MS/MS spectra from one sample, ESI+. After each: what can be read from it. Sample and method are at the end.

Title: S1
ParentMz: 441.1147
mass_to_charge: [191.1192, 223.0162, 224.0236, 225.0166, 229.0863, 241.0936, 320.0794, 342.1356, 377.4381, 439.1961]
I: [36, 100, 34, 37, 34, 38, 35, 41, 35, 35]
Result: Likely Cc1cc(=O)oc2cc(OCC(=O)N3CC4CC(C3)c3cccc(=O)n3C4)c(Cl)cc12 (C23H21ClN2O5, [M+H]+). This scan alone may not settle the call. Observed at 3.9 min.
Structure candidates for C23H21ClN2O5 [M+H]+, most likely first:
- Cc1cc(=O)oc2cc(OCC(=O)N3CC4CC(C3)c3cccc(=O)n3C4)c(Cl)cc12 0.73
- something else 0.27

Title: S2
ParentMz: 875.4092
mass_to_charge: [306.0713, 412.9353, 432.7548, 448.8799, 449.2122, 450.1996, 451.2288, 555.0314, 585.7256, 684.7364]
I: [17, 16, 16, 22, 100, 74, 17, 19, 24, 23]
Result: Ion formula probably C48H60N4NaO10+. Another ion of the same compound would help confirm this. Observed at 3.9 min.

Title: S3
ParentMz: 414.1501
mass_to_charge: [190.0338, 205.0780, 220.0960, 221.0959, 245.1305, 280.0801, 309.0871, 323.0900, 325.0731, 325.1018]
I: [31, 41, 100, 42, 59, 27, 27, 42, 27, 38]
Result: Losses from the precursor: C3H9NO2 to 323.0900. Fragment formulas: 323.0900 C19H15O5+, 280.0801 C13H14NO6+, 245.1305 C19H17+, 221.0959 C16H13O+, 220.0960 C12H14NO3+, 190.0338 C6H8NO6+. [M+H]+ of C22H23NO7; best candidate, uncertain: Noscapine, COc1ccc2c(c1OC)C(=O)OC2C1c2c(cc3c(c2OC)OCO3)CCN1C. Observed at 3.9 min.
Structure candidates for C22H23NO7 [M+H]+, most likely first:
- Noscapine, COc1ccc2c(c1OC)C(=O)OC2C1c2c(cc3c(c2OC)OCO3)CCN1C 0.56
- COc1ccc2c(c1OC)C(C1c3c(cc4c(c3OC)OCO4)CCN1C)OC2=O 0.05
- something else 0.39

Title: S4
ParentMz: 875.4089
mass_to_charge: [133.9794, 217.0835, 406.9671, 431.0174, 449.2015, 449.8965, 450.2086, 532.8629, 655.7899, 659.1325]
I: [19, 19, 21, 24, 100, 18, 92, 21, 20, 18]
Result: Ion C48H60N4NaO10+, likely [2M+Na]+ of C24H30N2O5; structure open. Another ion of the same compound would help confirm this. Observed at 3.9 min.

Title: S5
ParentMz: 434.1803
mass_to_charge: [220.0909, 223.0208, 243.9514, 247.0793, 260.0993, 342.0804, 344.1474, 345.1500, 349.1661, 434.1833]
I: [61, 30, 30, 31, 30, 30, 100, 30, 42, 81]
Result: Formula: undetermined. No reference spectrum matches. Observed at 4.0 min.

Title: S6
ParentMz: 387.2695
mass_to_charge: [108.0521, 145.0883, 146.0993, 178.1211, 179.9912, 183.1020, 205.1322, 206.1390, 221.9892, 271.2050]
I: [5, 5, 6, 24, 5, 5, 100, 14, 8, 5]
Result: The ion is C20H36N4NaO2+. This scan alone may not settle the call. Observed at 4.0 min.

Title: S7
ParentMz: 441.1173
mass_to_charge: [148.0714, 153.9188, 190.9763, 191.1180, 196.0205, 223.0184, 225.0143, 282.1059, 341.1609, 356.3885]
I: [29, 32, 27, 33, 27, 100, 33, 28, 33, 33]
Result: Likely Cc1c(CC(=O)N2CC3CC(C2)c2cccc(=O)n2C3)c(=O)oc2cc(O)c(Cl)cc12 (C23H21ClN2O5, [M+H]+). Observed at 4.0 min.
Structure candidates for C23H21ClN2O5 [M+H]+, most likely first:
- Cc1c(CC(=O)N2CC3CC(C2)c2cccc(=O)n2C3)c(=O)oc2cc(O)c(Cl)cc12 0.82
- something else 0.18

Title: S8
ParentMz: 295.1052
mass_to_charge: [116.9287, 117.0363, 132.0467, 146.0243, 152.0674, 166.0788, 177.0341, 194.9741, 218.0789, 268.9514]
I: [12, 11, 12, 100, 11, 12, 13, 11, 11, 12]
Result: Likely cyclopenin, CN1C(=O)c2ccccc2N=C(O)C12OC2c1ccccc1 (C17H14N2O3, [M+H]+). Class: Benzodiazepines. Observed at 4.1 min.
Structure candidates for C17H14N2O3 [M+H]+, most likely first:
- cyclopenin, CN1C(=O)c2ccccc2N=C(O)C12OC2c1ccccc1 0.83
- something else 0.17

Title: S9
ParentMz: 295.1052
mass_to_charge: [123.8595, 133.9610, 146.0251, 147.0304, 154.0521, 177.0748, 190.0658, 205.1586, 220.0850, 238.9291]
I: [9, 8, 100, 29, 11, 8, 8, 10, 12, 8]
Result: Fragment formulas: 190.0658 C14H8N+, 154.0521 C7H8NO3+. Likely cyclopenin, CN1C(=O)c2ccccc2N=C(O)C12OC2c1ccccc1 (C17H14N2O3, [M+H]+). Observed at 4.1 min.
Structure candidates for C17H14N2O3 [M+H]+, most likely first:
- cyclopenin, CN1C(=O)c2ccccc2N=C(O)C12OC2c1ccccc1 0.71
- something else 0.29

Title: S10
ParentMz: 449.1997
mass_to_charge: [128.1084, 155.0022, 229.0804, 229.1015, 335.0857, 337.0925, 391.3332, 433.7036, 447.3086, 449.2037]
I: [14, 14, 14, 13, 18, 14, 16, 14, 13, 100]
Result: The ion is C24H30N2NaO5+. Another ion of the same compound would help confirm this. Observed at 4.1 min.

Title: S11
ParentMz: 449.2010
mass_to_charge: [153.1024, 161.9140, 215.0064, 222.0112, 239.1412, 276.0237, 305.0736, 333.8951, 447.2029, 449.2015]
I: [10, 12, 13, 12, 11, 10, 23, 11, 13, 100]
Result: Ion formula probably C24H30N2NaO5+. Another ion of the same compound would help confirm this. Observed at 4.1 min.

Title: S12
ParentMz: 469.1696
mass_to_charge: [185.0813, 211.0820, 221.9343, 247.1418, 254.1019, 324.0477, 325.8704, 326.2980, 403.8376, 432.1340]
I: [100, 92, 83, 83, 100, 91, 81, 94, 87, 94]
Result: The ion is C26H26N2NaO5+. Another ion of the same compound would help confirm this. Observed at 4.3 min.

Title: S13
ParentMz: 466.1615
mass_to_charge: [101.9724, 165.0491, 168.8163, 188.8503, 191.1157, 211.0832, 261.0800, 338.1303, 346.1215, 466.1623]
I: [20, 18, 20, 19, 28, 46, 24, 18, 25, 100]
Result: Ion formula probably C27H25NNaO5+. Another ion of the same compound would help confirm this. Observed at 4.4 min.

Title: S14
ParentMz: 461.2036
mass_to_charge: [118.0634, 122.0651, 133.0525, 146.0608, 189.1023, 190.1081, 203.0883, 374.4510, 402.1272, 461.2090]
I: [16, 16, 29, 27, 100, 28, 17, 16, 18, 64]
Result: [M+H]+ of C27H28N2O5; probably Cc1c(OCC(=O)N2CC3CC(C2)c2cccc(=O)n2C3)ccc2c3c(c(=O)oc12)CCCC3 or a near isomer. Class: Lupin alkaloids. Observed at 4.5 min.
Structure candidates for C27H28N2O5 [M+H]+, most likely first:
- Cc1c(OCC(=O)N2CC3CC(C2)c2cccc(=O)n2C3)ccc2c3c(c(=O)oc12)CCCC3 0.37
- Cc1c(OC(C)C(=O)N2CC3CC(C2)c2cccc(=O)n2C3)ccc2c3c(c(=O)oc12)CCC3 0.32
- Cc1cc(OCC(=O)N2CC3CC(C2)c2cccc(=O)n2C3)c2c3c(c(=O)oc2c1)CCCC3 0.08
- something else 0.23

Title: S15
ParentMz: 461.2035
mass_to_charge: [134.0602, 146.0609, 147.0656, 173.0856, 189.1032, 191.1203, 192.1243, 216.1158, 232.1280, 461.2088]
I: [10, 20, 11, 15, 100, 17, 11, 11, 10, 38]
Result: Peaks explained: 191.1203 C11H15N2O+, 189.1032 C11H13N2O+, 146.0609 C9H8NO+. [M+H]+ of C27H28N2O5; probably Cc1c(OCC(=O)N2CC3CC(C2)c2cccc(=O)n2C3)ccc2c3c(c(=O)oc12)CCCC3 or a near isomer. Observed at 4.5 min.
Structure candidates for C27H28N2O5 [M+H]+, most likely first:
- Cc1c(OCC(=O)N2CC3CC(C2)c2cccc(=O)n2C3)ccc2c3c(c(=O)oc12)CCCC3 0.45
- Cc1c(OC(C)C(=O)N2CC3CC(C2)c2cccc(=O)n2C3)ccc2c3c(c(=O)oc12)CCC3 0.26
- Cc1cc(OCC(=O)N2CC3CC(C2)c2cccc(=O)n2C3)c2c3c(c(=O)oc2c1)CCCC3 0.08
- something else 0.21

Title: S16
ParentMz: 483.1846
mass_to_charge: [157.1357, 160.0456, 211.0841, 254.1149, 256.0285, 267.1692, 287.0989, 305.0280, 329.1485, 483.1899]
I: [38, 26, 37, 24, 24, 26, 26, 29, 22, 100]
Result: Tentatively Cc1c(OCC(=O)N2CC3CC(C2)c2cccc(=O)n2C3)ccc2c3c(c(=O)oc12)CCCC3 or a related isomer (C27H28N2O5, [M+Na]+). Another ion of the same compound would help confirm this. Observed at 4.5 min.

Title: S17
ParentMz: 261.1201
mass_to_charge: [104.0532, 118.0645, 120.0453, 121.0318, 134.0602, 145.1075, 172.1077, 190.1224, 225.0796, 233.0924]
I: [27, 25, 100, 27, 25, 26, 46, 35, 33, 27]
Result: Ion formula probably C14H17N2O3+. This scan alone may not settle the call. Observed at 4.5 min.

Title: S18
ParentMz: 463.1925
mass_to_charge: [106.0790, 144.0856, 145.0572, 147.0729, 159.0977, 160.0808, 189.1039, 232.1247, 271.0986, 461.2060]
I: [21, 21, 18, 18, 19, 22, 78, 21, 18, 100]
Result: Ion formula probably C23H28N4NaO5+. Another ion of the same compound would help confirm this. Observed at 4.5 min.

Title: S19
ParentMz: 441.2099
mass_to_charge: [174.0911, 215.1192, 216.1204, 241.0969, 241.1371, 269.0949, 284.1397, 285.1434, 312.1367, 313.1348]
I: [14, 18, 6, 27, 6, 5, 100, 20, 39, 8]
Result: Main product ions: 284.1397 C16H18N3O2+, 241.0969 C14H13N2O2+, 215.1192 C13H15N2O+, 174.0911 C11H12NO+. [M+H]+ of C23H28N4O5; probably COc1ccc2[nH]c3c(c2c1)CCN1C(=O)N(C(C)C(=O)NCC2CCCO2)C(=O)C31C or a near isomer. Observed at 4.6 min.
Structure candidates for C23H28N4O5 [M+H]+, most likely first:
- COc1ccc2[nH]c3c(c2c1)CCN1C(=O)N(C(C)C(=O)NCC2CCCO2)C(=O)C31C 0.81
- something else 0.19

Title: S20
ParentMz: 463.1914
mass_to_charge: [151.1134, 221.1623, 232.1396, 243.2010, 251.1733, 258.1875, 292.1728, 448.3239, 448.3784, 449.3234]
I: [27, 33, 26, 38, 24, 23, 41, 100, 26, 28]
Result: The ion is C23H28N4NaO5+. Another ion of the same compound would help confirm this. Observed at 4.6 min.

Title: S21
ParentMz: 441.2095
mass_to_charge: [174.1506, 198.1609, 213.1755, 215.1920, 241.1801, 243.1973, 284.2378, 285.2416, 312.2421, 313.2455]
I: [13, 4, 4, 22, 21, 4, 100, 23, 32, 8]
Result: The ion is C23H29N4O5+. This scan alone may not settle the call. Some main peaks are unassigned, so the spectrum may be mixed. Observed at 4.6 min.

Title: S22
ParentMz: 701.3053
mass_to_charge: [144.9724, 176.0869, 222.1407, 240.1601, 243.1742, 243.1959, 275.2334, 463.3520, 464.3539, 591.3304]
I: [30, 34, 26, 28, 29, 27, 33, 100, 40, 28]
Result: Formula: undetermined. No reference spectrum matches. Observed at 4.6 min.

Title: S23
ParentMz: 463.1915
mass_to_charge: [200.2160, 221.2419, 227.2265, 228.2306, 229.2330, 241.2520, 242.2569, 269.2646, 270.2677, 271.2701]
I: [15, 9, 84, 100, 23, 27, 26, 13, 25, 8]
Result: Ion formula probably C23H28N4NaO5+. Another ion of the same compound would help confirm this. Some main peaks are unassigned, so the spectrum may be mixed. Observed at 4.6 min.

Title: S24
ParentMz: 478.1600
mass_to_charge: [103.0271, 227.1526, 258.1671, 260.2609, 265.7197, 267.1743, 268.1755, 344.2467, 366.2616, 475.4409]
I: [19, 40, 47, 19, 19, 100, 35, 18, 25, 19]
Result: Ion formula probably C28H25NNaO5+. Another ion of the same compound would help confirm this. Some main peaks are unassigned, so the spectrum may be mixed. Observed at 4.7 min.

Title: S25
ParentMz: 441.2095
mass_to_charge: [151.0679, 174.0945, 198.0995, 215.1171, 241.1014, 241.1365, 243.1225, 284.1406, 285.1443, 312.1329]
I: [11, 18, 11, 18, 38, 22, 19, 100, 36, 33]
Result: Peaks explained: 284.1406 C16H18N3O2+, 241.1014 C19H13+. [M+H]+ of C23H28N4O5; probably COc1ccc2[nH]c3c(c2c1)CCN1C(=O)N(C(C)C(=O)NCC2CCCO2)C(=O)C31C or a near isomer. Observed at 4.7 min.
Structure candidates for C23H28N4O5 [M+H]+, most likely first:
- COc1ccc2[nH]c3c(c2c1)CCN1C(=O)N(C(C)C(=O)NCC2CCCO2)C(=O)C31C 0.73
- something else 0.27

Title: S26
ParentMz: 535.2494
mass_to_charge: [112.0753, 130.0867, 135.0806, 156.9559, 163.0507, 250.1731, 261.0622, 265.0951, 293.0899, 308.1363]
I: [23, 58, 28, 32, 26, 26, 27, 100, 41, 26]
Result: Tentatively CCC(C)C(NC(=O)C(Cc1ccccc1)n1c(=O)[nH]c2ccccc2c1=O)C(=O)N1CCC(C(=O)O)CC1 or a related isomer (C29H34N4O6, [M+H]+). This scan alone may not settle the call. Observed at 4.8 min.
Structure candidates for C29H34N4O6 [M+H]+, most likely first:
- CCC(C)C(NC(=O)C(Cc1ccccc1)n1c(=O)[nH]c2ccccc2c1=O)C(=O)N1CCC(C(=O)O)CC1 0.28
- CC(C)CC(NC(=O)C(Cc1ccccc1)n1c(O)nc2ccccc2c1=O)C(=O)N1CCC(C(=O)O)CC1 0.16
- something else 0.56

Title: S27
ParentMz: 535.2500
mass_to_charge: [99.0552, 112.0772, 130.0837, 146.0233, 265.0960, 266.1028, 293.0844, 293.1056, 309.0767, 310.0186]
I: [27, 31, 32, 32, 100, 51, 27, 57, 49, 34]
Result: [M+H]+ of C29H34N4O6; probably CCC(C)C(NC(=O)C(Cc1ccccc1)n1c(=O)[nH]c2ccccc2c1=O)C(=O)N1CCC(C(=O)O)CC1 or a near isomer. Class: Carboxylic acids and derivatives. Observed at 4.8 min.
Structure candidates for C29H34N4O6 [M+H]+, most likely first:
- CCC(C)C(NC(=O)C(Cc1ccccc1)n1c(=O)[nH]c2ccccc2c1=O)C(=O)N1CCC(C(=O)O)CC1 0.45
- CC(C)CC(NC(=O)C(Cc1ccccc1)n1c(O)nc2ccccc2c1=O)C(=O)N1CCC(C(=O)O)CC1 0.26
- something else 0.29

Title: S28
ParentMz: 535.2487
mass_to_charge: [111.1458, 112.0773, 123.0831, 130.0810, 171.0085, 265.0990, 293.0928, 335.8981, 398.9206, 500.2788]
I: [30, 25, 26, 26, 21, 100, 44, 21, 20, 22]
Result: Tentatively CCC(C)C(NC(=O)C(Cc1ccccc1)n1c(=O)[nH]c2ccccc2c1=O)C(=O)N1CCC(C(=O)O)CC1 or a related isomer (C29H34N4O6, [M+H]+). This scan alone may not settle the call. Observed at 4.9 min.
Structure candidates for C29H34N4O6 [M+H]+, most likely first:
- CCC(C)C(NC(=O)C(Cc1ccccc1)n1c(=O)[nH]c2ccccc2c1=O)C(=O)N1CCC(C(=O)O)CC1 0.28
- CC(C)CC(NC(=O)C(Cc1ccccc1)n1c(O)nc2ccccc2c1=O)C(=O)N1CCC(C(=O)O)CC1 0.16
- something else 0.56

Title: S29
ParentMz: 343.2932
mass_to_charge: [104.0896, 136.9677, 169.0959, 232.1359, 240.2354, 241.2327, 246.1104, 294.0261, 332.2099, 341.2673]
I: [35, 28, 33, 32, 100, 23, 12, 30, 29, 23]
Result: Fragments: 240.2354 C15H30NO+, 169.0959 C8H13N2O2+. Ion formula probably C19H39N2O3+. Some main peaks are unassigned, so the spectrum may be mixed. Observed at 4.9 min.

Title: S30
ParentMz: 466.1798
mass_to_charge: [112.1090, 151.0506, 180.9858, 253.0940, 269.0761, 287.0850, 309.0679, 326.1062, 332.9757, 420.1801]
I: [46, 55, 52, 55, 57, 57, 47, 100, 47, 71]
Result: Losses from the precursor: CH2O2 to 420.1801. Ion formula probably C26H28NO7+. This scan alone may not settle the call. Some main peaks are unassigned, so the spectrum may be mixed. Observed at 4.9 min.

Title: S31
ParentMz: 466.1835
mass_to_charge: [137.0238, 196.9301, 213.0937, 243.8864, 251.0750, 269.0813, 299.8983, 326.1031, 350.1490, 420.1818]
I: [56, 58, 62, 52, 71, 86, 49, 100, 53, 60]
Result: Losses from the precursor: CH2O2 to 420.1818. Ion C26H28NO7+, likely [M+H]+ of C26H27NO7; structure open. Observed at 4.9 min.
Structure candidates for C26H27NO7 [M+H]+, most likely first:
- Cc1oc2cc(OCC(=O)NCC3CCC(C(=O)O)CC3)ccc2c(=O)c1Oc1ccccc1 0.22
- COc1ccc(C=C2Oc3cc(OCC(=O)NCC4CCC(C(=O)O)CC4)ccc3C2=O)cc1 0.16
- COc1ccc(-c2cc(=O)oc3cc(OCC(=O)NCC4CCC(C(=O)O)CC4)ccc23)cc1 0.05
- COc1ccc(-c2cc3ccc(OCC(=O)NCC4CCC(C(=O)O)CC4)cc3oc2=O)cc1 0.04
- something else 0.53

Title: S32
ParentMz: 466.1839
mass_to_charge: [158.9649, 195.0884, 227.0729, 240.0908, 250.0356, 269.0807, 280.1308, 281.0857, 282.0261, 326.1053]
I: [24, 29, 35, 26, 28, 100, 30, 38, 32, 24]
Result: Ion formula probably C26H28NO7+. Observed at 4.9 min.

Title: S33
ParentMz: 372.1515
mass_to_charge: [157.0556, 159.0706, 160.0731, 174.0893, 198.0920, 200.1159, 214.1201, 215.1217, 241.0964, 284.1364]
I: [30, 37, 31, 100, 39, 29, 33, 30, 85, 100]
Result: Fragments: 241.0964 C14H13N2O2+, 214.1201 C9H16N3O3+, 198.0920 C13H12NO+. Ion C19H22N3O5+, likely [M+H]+ of C19H21N3O5; structure open. Observed at 5.0 min.
Structure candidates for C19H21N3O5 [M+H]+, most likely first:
- COC(=O)C(C)N1C(=O)N2CCc3c([nH]c4ccc(OC)cc34)C2(C)C1=O 0.39
- something else 0.61

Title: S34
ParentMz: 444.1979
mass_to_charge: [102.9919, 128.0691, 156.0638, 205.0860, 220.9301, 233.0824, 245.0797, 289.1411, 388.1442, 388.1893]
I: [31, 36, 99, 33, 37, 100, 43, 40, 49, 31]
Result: Fragments: 388.1442 C20H22NO7+, 233.0824 C13H13O4+. Tentatively CCCc1cc(=O)oc2c3c(cc(OCC(=O)N4CCCC4C(=O)O)c12)OC(C)(C)CC3 or a related isomer (C24H29NO7, [M+H]+). Observed at 5.1 min.
Structure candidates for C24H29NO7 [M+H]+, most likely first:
- CCCc1cc(=O)oc2c3c(cc(OCC(=O)N4CCCC4C(=O)O)c12)OC(C)(C)CC3 0.45
- something else 0.55

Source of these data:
Mass spectrometer: maXis
Method: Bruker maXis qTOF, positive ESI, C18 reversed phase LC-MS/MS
Run type: standard
Material: natural product library compound MLS000876987
Data set: NIH Natural Products Library
MassIVE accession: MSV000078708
